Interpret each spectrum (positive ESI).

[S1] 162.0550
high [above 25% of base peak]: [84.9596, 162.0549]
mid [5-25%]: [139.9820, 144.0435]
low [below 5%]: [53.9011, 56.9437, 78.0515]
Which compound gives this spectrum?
Tentative composition C9H8NO2+. Eluted at 1.2 min.

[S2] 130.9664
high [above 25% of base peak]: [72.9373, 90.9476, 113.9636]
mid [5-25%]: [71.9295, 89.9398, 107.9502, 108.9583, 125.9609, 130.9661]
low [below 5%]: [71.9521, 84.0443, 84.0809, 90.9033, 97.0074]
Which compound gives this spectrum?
Likely inorganic or metal-containing ion. Estimated probability 0.80. Eluted at 1.2 min.

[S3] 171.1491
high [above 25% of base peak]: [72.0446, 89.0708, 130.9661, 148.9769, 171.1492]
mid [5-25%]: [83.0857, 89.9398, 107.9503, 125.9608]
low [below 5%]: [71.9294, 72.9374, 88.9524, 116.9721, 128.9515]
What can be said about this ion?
Tentative composition C9H19N2O+. Some main peaks are unassigned, so the spectrum may be mixed. Eluted at 1.3 min.

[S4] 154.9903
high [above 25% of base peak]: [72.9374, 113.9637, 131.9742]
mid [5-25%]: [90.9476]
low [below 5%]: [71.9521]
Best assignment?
Likely inorganic or metal-containing ion. Estimated probability 0.80. Eluted at 1.4 min.

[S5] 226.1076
high [above 25% of base peak]: [101.0597 [C5H9O2+], 126.0547 [C6H8NO2+], 226.1080 [C11H16NO4+ precursor]]
mid [5-25%]: [55.0547 [C4H7+], 86.0965 [C5H12N+], 90.9763]
low [below 5%]: [83.0494 [C5H7O+]]
Annotation?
Tentative composition C11H16NO4+. Estimated probability 0.63. Eluted at 1.4 min.
Ranked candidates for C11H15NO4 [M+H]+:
  5-(3-hydroxy-2-methyl-4-oxo-1-pyridinyl)pentanoic acid, Cc1c(O)c(=O)ccn1CCCCC(=O)O: 0.35
  none of these: 0.65

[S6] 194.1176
high [above 25% of base peak]: [135.0440 [C8H7O2+], 194.1174 [C11H16NO2+ precursor]]
mid [5-25%]: [58.0656 [C3H8N+]]
low [below 5%]: [107.0492 [C7H7O+]]
Best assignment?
[M]+ of C11H16NO2; best candidate, uncertain: (4-carboxyphenyl)methyl-trimethylazanium, C[N+](C)(C)Cc1ccc(C(=O)O)cc1. Estimated probability 0.58. Eluted at 1.5 min.
Ranked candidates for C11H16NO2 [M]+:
  (4-carboxyphenyl)methyl-trimethylazanium, C[N+](C)(C)Cc1ccc(C(=O)O)cc1: 0.58
  (3-carboxyphenyl)methyl-trimethylazanium, C[N+](C)(C)Cc1cccc(C(=O)O)c1: 0.06
  none of these: 0.36

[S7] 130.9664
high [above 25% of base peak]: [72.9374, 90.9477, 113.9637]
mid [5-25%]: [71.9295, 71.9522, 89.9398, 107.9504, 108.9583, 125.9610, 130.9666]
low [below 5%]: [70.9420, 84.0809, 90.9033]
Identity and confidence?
Likely inorganic or metal-containing ion. Estimated probability 0.80. Eluted at 1.6 min.

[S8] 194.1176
high [above 25% of base peak]: [135.0440 [C8H7O2+], 194.1175 [C11H16NO2+ precursor]]
mid [5-25%]: [58.0656 [C3H8N+]]
low [below 5%]: [107.0487 [C7H7O+], 187.0811]
Which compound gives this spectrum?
[M]+ of C11H16NO2; best candidate, uncertain: (4-carboxyphenyl)methyl-trimethylazanium, C[N+](C)(C)Cc1ccc(C(=O)O)cc1. Estimated probability 0.58. Eluted at 1.6 min.
Ranked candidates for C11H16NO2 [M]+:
  (4-carboxyphenyl)methyl-trimethylazanium, C[N+](C)(C)Cc1ccc(C(=O)O)cc1: 0.58
  (3-carboxyphenyl)methyl-trimethylazanium, C[N+](C)(C)Cc1cccc(C(=O)O)c1: 0.06
  none of these: 0.36

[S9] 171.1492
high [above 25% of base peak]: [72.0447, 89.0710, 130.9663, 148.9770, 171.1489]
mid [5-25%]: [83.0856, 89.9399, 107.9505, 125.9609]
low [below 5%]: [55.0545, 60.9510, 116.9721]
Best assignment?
Tentative composition C9H19N2O+. Some main peaks are unassigned, so the spectrum may be mixed. Eluted at 1.6 min.

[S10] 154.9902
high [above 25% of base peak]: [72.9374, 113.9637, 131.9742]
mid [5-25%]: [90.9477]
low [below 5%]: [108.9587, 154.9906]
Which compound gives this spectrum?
Likely inorganic or metal-containing ion. Estimated probability 0.80. Eluted at 1.7 min.

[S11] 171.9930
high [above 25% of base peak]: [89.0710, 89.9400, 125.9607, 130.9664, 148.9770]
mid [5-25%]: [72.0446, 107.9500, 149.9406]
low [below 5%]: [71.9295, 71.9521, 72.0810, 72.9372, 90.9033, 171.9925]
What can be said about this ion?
Likely inorganic or metal-containing ion. Estimated probability 0.80. Eluted at 1.7 min.

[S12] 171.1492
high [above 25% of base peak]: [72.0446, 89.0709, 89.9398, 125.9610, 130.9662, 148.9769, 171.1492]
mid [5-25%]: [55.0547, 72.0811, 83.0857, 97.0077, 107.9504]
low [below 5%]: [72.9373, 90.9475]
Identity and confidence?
Tentative composition C9H19N2O+. Some main peaks are unassigned, so the spectrum may be mixed. Eluted at 1.8 min.

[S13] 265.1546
high [above 25% of base peak]: [177.0545 [C10H9O3+]]
mid [5-25%]: [145.0282 [C9H5O2+], 265.1548 [C14H21N2O3+ precursor]]
low [below 5%]: [56.0568, 106.9131, 134.1690]
Which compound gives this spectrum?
[M+H]+ of C14H20N2O3; a weak lead is Feruloylputrescine, COc1cc(C=CC(=O)NCCCCN)ccc1O or something close to it. Estimated probability 0.66. Eluted at 1.8 min.
Ranked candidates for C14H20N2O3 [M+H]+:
  Feruloylputrescine, COc1cc(C=CC(=O)NCCCCN)ccc1O: 0.44
  COc1ccc(C=CC(=O)NCCCCN)cc1O: 0.08
  none of these: 0.48

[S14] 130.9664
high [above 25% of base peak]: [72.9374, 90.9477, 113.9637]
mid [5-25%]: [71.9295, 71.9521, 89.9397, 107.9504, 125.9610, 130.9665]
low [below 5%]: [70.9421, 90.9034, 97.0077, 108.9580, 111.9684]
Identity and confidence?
Likely inorganic or metal-containing ion. Estimated probability 0.80. Eluted at 1.8 min.

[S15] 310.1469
high [above 25% of base peak]: [146.0271 [C5H8NO2S+], 310.1467 [C16H24NO3S+ precursor]]
mid [5-25%]: [61.0141, 100.0217 [C4H6NS+], 178.0575, 183.0502]
low [below 5%]: [80.0134 [C4H2NO+]]
What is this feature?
Tentative composition C16H24NO3S+. A better scan would help confirm this. Estimated probability 0.80. Eluted at 1.9 min.
Ranked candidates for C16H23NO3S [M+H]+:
  CCC(C)(C)c1ccc(OCC2NC(C(=O)O)CS2)cc1: 0.24
  Cc1ccc(C(C)(C)C)c(OCC2NC(C(=O)O)CS2)c1: 0.07
  none of these: 0.69

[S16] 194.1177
high [above 25% of base peak]: [135.0439 [C8H7O2+], 194.1175 [C11H16NO2+ precursor]]
mid [5-25%]: [58.0656 [C3H8N+]]
low [below 5%]: [107.0490 [C7H7O+], 133.1031, 136.0470, 150.1269]
Which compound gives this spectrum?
[M]+ of C11H16NO2; best candidate, uncertain: (4-carboxyphenyl)methyl-trimethylazanium, C[N+](C)(C)Cc1ccc(C(=O)O)cc1. Estimated probability 0.58. Eluted at 2.0 min.
Ranked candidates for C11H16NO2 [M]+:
  (4-carboxyphenyl)methyl-trimethylazanium, C[N+](C)(C)Cc1ccc(C(=O)O)cc1: 0.58
  (3-carboxyphenyl)methyl-trimethylazanium, C[N+](C)(C)Cc1cccc(C(=O)O)c1: 0.06
  none of these: 0.36

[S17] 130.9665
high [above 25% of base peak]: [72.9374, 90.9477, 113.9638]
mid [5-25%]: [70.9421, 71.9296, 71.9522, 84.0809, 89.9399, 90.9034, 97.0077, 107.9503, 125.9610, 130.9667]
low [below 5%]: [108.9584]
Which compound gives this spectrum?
Likely inorganic or metal-containing ion. Estimated probability 0.80. Eluted at 2.0 min.

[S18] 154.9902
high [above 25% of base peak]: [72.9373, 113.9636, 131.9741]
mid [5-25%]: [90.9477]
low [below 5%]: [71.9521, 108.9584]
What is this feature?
Likely inorganic or metal-containing ion. Estimated probability 0.80. Eluted at 2.1 min.

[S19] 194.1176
high [above 25% of base peak]: [135.0438 [C8H7O2+], 194.1172 [C11H16NO2+ precursor]]
mid [5-25%]: [58.0655 [C3H8N+]]
low [below 5%]: [70.9926, 71.9521, 107.0491 [C7H7O+], 129.9784, 136.0477]
Which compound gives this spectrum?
[M]+ of C11H16NO2; best candidate, uncertain: (4-carboxyphenyl)methyl-trimethylazanium, C[N+](C)(C)Cc1ccc(C(=O)O)cc1. Estimated probability 0.58. Eluted at 2.1 min.
Ranked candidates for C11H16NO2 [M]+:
  (4-carboxyphenyl)methyl-trimethylazanium, C[N+](C)(C)Cc1ccc(C(=O)O)cc1: 0.58
  (3-carboxyphenyl)methyl-trimethylazanium, C[N+](C)(C)Cc1cccc(C(=O)O)c1: 0.06
  none of these: 0.36

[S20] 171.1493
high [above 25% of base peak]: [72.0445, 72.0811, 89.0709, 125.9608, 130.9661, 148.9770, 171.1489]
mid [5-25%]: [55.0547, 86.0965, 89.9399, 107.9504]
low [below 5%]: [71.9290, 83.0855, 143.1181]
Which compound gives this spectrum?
Tentative composition C9H19N2O+. Some main peaks are unassigned, so the spectrum may be mixed. Eluted at 2.1 min.

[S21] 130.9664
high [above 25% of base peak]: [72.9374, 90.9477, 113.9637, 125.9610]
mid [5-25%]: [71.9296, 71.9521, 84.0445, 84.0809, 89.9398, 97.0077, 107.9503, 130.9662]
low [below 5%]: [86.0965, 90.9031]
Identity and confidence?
Likely inorganic or metal-containing ion. Estimated probability 0.80. Eluted at 2.2 min.

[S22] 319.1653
high [above 25% of base peak]: [319.1650 [C17H23N2O4+ precursor]]
mid [5-25%]: [219.1129 [C12H15N2O2+]]
low [below 5%]: [56.9326, 69.9943, 84.0803 [C5H10N+], 137.0641]
Which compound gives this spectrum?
Tentative composition C17H23N2O4+. Estimated probability 0.68. Eluted at 2.2 min.

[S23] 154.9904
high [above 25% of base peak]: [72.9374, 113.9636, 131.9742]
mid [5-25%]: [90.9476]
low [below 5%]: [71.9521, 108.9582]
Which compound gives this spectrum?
Likely inorganic or metal-containing ion. Estimated probability 0.80. Eluted at 2.3 min.

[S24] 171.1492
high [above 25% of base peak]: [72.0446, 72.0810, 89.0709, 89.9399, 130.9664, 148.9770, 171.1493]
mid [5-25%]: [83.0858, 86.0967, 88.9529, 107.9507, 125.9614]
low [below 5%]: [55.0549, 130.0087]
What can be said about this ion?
Tentative composition C9H19N2O+. Eluted at 2.3 min.

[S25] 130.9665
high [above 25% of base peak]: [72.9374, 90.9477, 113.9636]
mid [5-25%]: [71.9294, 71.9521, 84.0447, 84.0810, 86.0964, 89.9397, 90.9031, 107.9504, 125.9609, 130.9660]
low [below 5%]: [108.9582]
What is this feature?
Likely inorganic or metal-containing ion. Estimated probability 0.80. Eluted at 2.4 min.

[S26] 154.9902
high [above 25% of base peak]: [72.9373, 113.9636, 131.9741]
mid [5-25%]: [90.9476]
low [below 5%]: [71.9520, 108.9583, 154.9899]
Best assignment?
Likely inorganic or metal-containing ion. Estimated probability 0.80. Eluted at 2.4 min.

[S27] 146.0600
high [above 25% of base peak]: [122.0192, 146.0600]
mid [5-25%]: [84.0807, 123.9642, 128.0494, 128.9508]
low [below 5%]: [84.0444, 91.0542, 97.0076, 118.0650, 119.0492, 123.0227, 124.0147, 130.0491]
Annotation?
Ion formula C9H8NO+; adduct and structure open. Eluted at 2.4 min.

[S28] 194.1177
high [above 25% of base peak]: [135.0439 [C8H7O2+], 194.1173 [C11H16NO2+ precursor]]
mid [5-25%]: [58.0655 [C3H8N+], 71.9521]
low [below 5%]: [107.0486, 111.9682, 130.9888, 133.1010, 136.0473, 153.0540, 156.9756]
Identity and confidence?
[M]+ of C11H16NO2; best candidate, uncertain: (4-carboxyphenyl)methyl-trimethylazanium, C[N+](C)(C)Cc1ccc(C(=O)O)cc1. Estimated probability 0.57. Eluted at 2.5 min.
Ranked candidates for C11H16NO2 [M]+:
  (4-carboxyphenyl)methyl-trimethylazanium, C[N+](C)(C)Cc1ccc(C(=O)O)cc1: 0.57
  (3-carboxyphenyl)methyl-trimethylazanium, C[N+](C)(C)Cc1cccc(C(=O)O)c1: 0.06
  none of these: 0.37

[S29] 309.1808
high [above 25% of base peak]: [177.0544 [C10H9O3+], 209.1290 [C11H17N2O2+], 309.1810 [C16H25N2O4+ precursor]]
mid [5-25%]: [70.0655 [C4H8N+], 81.0021, 84.0807 [C5H10N+], 86.0965 [C5H12N+], 96.0445 [C5H6NO+], 182.9278, 258.7939]
What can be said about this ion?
Tentative composition C16H25N2O4+. Estimated probability 0.73. Eluted at 2.5 min.

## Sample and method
Sample origin: Rattus
Instrument: Q Exactive
Preparation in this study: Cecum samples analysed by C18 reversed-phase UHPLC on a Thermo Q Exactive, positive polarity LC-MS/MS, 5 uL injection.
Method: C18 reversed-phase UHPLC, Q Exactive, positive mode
Material: cecum
Study: SEED - Rat Cecum
